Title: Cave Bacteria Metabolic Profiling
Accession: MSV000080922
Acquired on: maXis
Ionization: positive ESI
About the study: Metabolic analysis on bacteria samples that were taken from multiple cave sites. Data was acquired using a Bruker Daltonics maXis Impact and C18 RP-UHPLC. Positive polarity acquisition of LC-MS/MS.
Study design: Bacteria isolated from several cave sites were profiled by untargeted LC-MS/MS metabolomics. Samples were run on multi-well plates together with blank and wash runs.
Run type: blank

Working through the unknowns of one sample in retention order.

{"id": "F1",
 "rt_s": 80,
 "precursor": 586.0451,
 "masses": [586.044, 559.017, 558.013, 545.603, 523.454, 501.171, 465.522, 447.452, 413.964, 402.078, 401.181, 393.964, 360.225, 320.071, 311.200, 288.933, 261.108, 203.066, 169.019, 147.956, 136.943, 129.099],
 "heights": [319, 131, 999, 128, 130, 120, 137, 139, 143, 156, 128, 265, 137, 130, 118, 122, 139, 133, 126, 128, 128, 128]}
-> Precursor loses C2H4 to 558.013. Formula: undetermined. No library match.

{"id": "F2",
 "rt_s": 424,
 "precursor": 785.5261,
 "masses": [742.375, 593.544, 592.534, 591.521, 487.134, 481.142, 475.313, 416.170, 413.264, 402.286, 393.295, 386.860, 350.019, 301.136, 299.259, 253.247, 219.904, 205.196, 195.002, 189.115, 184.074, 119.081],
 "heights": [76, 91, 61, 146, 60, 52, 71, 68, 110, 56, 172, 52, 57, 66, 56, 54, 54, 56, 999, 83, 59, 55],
 "annotation": ["", "", "", "", "", "", "", "", "", "", "", "", "", "", "C18H35O3+", "", "", "C15H25+", "C3H9NaO6P+", "", "", ""]}
-> Tentative composition C41H79NaO10P+.

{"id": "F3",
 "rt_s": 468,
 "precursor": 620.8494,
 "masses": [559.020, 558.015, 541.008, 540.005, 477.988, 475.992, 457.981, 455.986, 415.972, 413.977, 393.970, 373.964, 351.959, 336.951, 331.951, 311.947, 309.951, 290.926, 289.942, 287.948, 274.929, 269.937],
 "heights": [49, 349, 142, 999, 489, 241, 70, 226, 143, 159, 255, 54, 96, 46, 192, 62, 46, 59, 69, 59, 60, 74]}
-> Reads as inorganic or metal-containing ion.

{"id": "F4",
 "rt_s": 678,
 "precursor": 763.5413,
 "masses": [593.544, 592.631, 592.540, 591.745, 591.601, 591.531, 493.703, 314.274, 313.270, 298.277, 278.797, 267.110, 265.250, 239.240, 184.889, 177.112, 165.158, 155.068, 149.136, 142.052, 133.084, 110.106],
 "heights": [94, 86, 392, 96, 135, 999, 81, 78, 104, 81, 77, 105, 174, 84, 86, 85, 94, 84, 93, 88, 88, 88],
 "annotation": ["", "", "", "", "", "", "", "", "", "", "", "", "C18H33O+", "", "", "", "", "", "", "", "", ""]}
-> Tentative composition C41H80O10P+.

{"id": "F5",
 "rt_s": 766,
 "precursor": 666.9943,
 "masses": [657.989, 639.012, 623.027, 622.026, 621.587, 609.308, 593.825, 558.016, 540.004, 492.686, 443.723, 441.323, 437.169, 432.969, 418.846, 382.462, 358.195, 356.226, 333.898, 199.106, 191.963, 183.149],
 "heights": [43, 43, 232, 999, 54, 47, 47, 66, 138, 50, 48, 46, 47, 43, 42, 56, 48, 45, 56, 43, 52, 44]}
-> Ranked ion formulas (unconfirmed): C18H17F2N2O21S+ (53% of fragment height). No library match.

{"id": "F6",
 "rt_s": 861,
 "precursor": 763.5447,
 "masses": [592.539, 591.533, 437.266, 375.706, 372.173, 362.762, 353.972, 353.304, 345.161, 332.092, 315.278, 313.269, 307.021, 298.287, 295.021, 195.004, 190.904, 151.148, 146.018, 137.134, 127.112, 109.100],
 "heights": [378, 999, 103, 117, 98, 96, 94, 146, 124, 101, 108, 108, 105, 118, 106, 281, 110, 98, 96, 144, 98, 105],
 "annotation": ["", "", "C21H42O7P+", "", "", "", "", "C22H41O3+", "", "", "", "", "", "", "", "C5H8O6P+", "", "C11H19+", "", "C10H17+", "C8H15O+", "C8H13+"]}
-> Tentative composition C41H80O10P+.

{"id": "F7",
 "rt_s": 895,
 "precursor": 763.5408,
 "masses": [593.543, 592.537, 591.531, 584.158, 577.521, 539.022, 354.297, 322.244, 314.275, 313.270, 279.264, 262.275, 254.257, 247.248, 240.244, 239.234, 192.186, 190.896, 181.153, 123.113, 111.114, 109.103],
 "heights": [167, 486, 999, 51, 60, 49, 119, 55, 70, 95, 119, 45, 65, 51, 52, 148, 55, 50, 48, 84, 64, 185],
 "annotation": ["", "", "", "", "C37H69O4+", "", "", "", "", "", "", "", "", "", "", "C16H31O+", "", "", "", "", "", "C8H13+"]}
-> C41H80O10P+; most likely C41H79O10P as [M+H]+. No structure assigned. Likely class: Glycerophospholipids.

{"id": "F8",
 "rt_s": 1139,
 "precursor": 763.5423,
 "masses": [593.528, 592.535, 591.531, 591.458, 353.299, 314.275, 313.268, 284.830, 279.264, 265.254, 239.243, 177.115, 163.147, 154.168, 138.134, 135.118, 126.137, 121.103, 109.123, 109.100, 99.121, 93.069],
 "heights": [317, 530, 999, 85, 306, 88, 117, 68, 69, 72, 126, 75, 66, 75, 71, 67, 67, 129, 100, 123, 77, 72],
 "annotation": ["C34H74O5P+", "", "", "", "", "", "", "", "", "C18H33O+", "", "", "C12H19+", "", "", "C10H15+", "", "C9H13+", "", "C8H13+", "", "C7H9+"]}
-> Tentative composition C41H80O10P+.
